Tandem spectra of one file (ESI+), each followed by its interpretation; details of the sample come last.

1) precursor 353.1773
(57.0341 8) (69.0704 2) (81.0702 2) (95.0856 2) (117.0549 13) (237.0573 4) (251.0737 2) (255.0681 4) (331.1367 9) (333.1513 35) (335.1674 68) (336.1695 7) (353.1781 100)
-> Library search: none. Candidate ion formulas, none certain: C19H29O4S+, score 0.33. Neutral losses: H2O to 335.1674. Low-mass fragments fit 117.0549 C5H9O3+, 57.0341 C3H5O+. Eluted at 6.5 min.

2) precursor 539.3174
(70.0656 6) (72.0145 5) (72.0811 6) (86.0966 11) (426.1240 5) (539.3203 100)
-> A weak lead: PE 20:1;O, C25H48NO9P, [M+H]+. The selected precursor is its M+1 isotope peak. (p = 0.52). Eluted at 6.5 min.

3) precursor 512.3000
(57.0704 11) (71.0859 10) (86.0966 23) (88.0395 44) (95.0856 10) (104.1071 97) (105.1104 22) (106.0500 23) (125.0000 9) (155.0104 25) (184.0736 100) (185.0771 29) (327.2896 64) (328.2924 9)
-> A weak lead: LPS 17:0, C23H46NO9P, [M+H]+. (p = 0.62). Eluted at 6.6 min.
Peak assignments: 327.2896 C20H39O3+; 184.0736 C5H15NO4P+; 155.0104 C3H8O5P+; 125.0000 C2H6O4P+; 106.0500 C3H8NO3+; 104.1071 C5H14NO+; 95.0856 C7H11+; 88.0395 C3H6NO2+; 86.0966 C5H12N+; 71.0859 C5H11+; 57.0704 C4H9+

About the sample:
Organism or sample type: Mus musculus
Mass spectrometer: Q Exactive
Method: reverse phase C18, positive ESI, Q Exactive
Extract: methanol-water (1:1)
Material: ileum
Study: ABX 3D Mouse Plates 1-16
